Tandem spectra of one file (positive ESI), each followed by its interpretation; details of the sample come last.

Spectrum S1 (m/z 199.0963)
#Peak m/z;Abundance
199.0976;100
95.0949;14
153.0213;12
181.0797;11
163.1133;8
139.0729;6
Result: Best ion formula, uncertain: C10H15O4+. This scan alone may not settle the call. Elutes at 1.0 min.

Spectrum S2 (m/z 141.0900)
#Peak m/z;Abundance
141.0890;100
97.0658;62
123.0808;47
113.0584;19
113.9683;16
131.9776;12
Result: Neutral losses: H2O to 123.0808, C2H4 to 113.0584. Formula candidates: C8H13O2+ 0.89. If C8H13O2+: fragment formulas: 123.0808 C8H11O+, 113.0584 C6H9O2+, 97.0658 C6H9O+. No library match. Elutes at 1.0 min.

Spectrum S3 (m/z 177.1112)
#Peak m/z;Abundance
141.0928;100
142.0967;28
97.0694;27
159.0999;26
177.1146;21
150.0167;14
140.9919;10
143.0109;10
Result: Likely formula C8H16O4 ([M+H]+, ion C8H17O4+). This scan alone may not settle the call. Elutes at 1.0 min.
Peaks: 141.0928 = C8H13O2+ | 159.0999 = C8H15O3+

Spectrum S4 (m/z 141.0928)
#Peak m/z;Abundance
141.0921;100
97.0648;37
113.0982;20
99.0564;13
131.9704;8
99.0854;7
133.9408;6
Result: Neutral losses: CO to 113.0982. No confident formula. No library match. Elutes at 1.1 min.

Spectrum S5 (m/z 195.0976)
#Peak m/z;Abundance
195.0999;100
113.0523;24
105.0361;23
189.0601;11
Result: Best ion formula, uncertain: C9H16NaO3+. This scan alone may not settle the call. Elutes at 1.2 min.

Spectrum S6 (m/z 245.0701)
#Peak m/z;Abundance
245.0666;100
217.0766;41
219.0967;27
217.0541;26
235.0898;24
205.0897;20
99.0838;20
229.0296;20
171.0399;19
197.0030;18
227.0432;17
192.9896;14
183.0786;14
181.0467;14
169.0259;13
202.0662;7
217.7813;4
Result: Neutral losses: CO to 217.0766, HNCO to 202.0662. No confident formula. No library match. Elutes at 1.3 min.

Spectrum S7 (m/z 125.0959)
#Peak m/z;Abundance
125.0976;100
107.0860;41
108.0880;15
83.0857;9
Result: Likely formula C8H12O ([M+H]+, ion C8H13O+). Elutes at 1.4 min.
Peaks: 83.0857 = C6H11+ | 107.0860 = C8H11+ | 125.0976 = C8H13O+ precursor
Ranked candidates for C8H12O [M+H]+: 0.15 1-cyclohex-3-en-1-ylethanone, CC(=O)C1CC=CCC1 | 0.04 2,3,3a,4,7,7a-hexahydro-1-benzofuran, C1=CCC2OCCC2C1 | 0.04 2,3-dimethylcyclohex-3-en-1-one, CC1=CCCC(=O)C1C | 0.77 other

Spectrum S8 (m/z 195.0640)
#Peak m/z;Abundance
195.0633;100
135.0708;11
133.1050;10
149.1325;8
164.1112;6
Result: Best ion formula, uncertain: C10H11O4+. This scan alone may not settle the call. Elutes at 1.7 min.

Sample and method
Source: Homo sapiens
Mass spectrometer: maXis
Treatment: decomposition of donor body outdoors
Clinical group: deceased
Material: skin swab
Extract: 80% methanol
Method: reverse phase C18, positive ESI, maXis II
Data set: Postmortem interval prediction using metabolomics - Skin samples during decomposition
